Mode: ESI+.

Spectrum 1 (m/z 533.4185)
# very strong, 50-100%
249.1474 [C15H21O3+]; 533.4201 [C33H57O5+ (precursor)]
# strong, 15-50%
282.2797
# medium, 4-15%
250.1476; 261.1782; 299.3145; 531.3292; 531.4006; 531.4457
# weak, 0-4%
100.0835; 121.1039; 131.0886; 179.0647; 247.1622; 262.2649; 267.1491; 488.2721; 530.4175; 531.4857
ID: Tentative composition C33H57O5+. Retention time: 9.5 min.

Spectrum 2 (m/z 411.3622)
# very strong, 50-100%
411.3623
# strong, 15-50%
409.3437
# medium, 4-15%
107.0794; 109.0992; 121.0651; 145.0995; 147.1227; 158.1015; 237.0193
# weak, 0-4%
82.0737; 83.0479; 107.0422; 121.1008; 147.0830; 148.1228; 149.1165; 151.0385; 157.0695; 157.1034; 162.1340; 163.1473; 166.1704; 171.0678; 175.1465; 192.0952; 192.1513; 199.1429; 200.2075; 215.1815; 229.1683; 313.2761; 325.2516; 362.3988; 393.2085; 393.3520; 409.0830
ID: Tentative composition C29H47O+. Retention time: 9.3 min.

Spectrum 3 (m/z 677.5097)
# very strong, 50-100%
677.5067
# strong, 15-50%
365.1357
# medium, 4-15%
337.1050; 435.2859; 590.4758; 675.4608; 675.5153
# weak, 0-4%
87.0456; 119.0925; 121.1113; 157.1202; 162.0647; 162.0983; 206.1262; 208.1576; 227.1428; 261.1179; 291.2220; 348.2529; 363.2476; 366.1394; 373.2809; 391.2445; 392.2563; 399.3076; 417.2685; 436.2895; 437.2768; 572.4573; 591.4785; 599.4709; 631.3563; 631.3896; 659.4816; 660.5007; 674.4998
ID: Tentative composition C37H70N2NaO7+. A better scan would help confirm this. Retention time: 9.4 min.

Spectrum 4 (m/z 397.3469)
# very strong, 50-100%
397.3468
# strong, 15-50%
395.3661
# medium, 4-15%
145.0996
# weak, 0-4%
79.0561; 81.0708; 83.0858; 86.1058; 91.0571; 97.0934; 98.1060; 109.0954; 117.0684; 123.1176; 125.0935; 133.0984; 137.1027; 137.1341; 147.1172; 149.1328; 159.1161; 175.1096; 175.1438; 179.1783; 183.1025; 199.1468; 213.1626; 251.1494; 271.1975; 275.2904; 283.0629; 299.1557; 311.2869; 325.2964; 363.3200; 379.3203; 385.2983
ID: Tentative composition C28H45O+. Retention time: 9.5 min.

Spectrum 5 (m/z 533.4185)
# very strong, 50-100%
533.4190 [C33H57O5+ (precursor)]
# strong, 15-50%
249.1469 [C15H21O3+]
# medium, 4-15%
250.1494; 282.2782; 531.3862
# weak, 0-4%
101.0682; 217.1172; 262.2562; 280.2615; 299.3059; 518.4950; 531.3124
ID: Tentative composition C33H57O5+. Retention time: 9.5 min.

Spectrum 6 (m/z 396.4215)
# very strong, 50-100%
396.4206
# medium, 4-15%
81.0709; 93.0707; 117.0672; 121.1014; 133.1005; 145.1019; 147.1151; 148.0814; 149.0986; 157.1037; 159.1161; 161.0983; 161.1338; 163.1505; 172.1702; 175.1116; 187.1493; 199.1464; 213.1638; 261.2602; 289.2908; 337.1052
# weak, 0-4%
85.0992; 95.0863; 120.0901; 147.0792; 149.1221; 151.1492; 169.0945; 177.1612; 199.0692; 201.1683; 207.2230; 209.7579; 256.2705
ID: Tentative composition C26H54NO+. A better scan would help confirm this. Retention time: 9.4 min.

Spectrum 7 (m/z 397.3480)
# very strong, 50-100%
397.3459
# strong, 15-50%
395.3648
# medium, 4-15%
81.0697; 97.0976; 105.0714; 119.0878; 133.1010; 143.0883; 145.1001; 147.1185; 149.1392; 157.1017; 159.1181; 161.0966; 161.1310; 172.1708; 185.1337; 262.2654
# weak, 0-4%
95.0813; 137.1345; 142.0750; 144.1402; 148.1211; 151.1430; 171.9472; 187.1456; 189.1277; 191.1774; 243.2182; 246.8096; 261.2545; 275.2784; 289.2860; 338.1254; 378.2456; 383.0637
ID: The ion is C28H45O+. A better scan would help confirm this. Retention time: 9.4 min.

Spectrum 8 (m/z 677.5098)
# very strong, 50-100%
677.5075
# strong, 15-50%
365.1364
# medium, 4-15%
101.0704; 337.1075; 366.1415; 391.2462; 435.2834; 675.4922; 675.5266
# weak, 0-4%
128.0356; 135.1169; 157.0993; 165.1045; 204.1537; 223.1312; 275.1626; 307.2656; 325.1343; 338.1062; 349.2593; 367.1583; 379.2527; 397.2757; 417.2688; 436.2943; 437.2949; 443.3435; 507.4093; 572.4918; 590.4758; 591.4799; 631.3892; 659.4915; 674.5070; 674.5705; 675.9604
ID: Tentative composition C37H70N2NaO7+. A better scan would help confirm this. Retention time: 9.4 min.

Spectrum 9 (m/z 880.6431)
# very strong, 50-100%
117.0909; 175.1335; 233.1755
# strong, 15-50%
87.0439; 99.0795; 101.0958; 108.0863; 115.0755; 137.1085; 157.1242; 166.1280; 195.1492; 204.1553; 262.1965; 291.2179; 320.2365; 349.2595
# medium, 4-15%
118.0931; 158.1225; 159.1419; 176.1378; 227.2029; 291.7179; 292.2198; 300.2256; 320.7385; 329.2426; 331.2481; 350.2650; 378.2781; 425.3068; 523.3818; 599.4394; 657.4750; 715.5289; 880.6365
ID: Fragments with one fitting formula: 115.0755 C6H11O2+, 87.0439 C4H7O2+. Retention time: 9.3 min.

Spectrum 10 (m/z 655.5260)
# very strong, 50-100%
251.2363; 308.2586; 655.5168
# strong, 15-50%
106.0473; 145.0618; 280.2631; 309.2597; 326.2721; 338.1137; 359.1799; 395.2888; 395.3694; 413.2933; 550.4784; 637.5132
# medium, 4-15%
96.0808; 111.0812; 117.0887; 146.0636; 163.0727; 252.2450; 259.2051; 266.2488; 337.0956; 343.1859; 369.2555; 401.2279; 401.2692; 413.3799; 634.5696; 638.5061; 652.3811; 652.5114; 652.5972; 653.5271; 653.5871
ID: Precursor loses H2O to 637.5132. Fragments with one fitting formula: 111.0812 C7H11O+, 96.0808 C6H10N+. Retention time: 9.4 min.

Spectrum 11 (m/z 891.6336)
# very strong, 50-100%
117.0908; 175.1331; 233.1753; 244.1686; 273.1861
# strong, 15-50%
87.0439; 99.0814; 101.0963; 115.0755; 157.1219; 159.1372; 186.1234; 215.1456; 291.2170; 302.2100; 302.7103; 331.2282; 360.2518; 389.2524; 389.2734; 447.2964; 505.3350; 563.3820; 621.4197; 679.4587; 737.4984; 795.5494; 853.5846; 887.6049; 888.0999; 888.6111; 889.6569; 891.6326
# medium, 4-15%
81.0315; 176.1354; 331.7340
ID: Fragments with one fitting formula: 115.0755 C6H11O2+, 101.0963 C6H13O+, 87.0439 C4H7O2+. Retention time: 9.3 min.

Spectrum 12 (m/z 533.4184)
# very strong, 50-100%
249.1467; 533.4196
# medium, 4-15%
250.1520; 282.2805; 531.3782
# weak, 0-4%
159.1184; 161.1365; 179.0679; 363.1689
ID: Tentative composition C31H58NaO5+. A better scan would help confirm this. Retention time: 9.5 min.

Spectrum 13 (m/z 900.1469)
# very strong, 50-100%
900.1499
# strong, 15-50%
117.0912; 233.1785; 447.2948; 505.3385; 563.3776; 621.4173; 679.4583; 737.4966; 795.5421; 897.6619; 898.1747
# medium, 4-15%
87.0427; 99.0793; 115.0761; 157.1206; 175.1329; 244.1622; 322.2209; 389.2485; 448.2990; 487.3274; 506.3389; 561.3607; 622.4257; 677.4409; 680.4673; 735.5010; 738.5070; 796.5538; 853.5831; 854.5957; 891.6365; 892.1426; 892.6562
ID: Fragments with one fitting formula: 117.0912 C6H13O2+, 115.0761 C6H11O2+. Retention time: 9.3 min.

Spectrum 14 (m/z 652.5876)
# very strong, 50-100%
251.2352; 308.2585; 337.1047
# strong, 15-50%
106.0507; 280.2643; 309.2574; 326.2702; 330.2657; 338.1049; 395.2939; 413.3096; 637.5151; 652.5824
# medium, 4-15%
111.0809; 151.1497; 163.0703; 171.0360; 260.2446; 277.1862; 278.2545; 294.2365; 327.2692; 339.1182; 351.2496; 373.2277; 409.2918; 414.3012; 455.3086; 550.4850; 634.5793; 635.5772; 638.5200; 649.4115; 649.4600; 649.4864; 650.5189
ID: The ion is C40H78NO5+. Retention time: 9.4 min.

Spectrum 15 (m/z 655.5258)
# very strong, 50-100%
308.2592 [C19H34NO2+]; 655.5215 [C37H71N2O7+ (precursor)]
# strong, 15-50%
145.0607 [C5H9N2O3+]; 251.2363 [C17H31O+]; 280.2629 [C18H34NO+]; 309.2616; 326.2675 [C19H36NO3+]; 395.2907 [C22H39N2O4+]; 413.3015 [C22H41N2O5+]; 550.4844 [C34H64NO4+]; 637.5146 [C37H69N2O6+]; 638.5202; 652.5858
# medium, 4-15%
97.1039; 106.0490 [C3H8NO3+]; 121.1005 [C9H13+]; 163.0724; 252.2424; 261.2182 [C13H29N2O3+]; 294.2416 [C18H32NO2+]; 298.2796; 314.2674 [C18H36NO3+]; 330.2654 [C21H34N2O+•]; 331.2640 [C22H35O2+]; 337.1019; 338.1028; 345.2036 [C21H29O4+]; 414.3033; 431.3130 [C22H43N2O6+]; 551.4874; 634.5780; 635.5864; 652.7864; 653.0955; 653.5220; 653.5800
ID: C37H71N2O7+; most likely C37H70N2O7 as [M+H]+. No structure assigned. Retention time: 9.4 min.
Structure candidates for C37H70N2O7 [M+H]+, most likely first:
- CC(C)CCCCCCCCCCCC(=O)OC(CCCCCCCCCCCC(C)C)CC(=O)NCC(=O)NC(CO)C(=O)O: 30%
- NAGlySer 15:0/17:0, CCCCCCCCCCCCCCC(=O)OC(CCCCCCCC)CCCCCCCC(=O)NCC(=O)NC(CO)C(=O)O: 5%
- something else: 65%

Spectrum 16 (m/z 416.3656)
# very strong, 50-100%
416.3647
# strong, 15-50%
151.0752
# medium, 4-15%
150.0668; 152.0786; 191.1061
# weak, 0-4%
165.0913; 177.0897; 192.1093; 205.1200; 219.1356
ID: Ranked ion formulas (unconfirmed): C24H51NO2P+ 0.14. Retention time: 9.4 min.

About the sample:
Species: Homo sapiens
Mass spectrometer: maXis
Study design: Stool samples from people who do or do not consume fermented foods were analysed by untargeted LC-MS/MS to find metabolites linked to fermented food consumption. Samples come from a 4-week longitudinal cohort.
This injection: material: feces
Data set: Danone fermentation study
Repository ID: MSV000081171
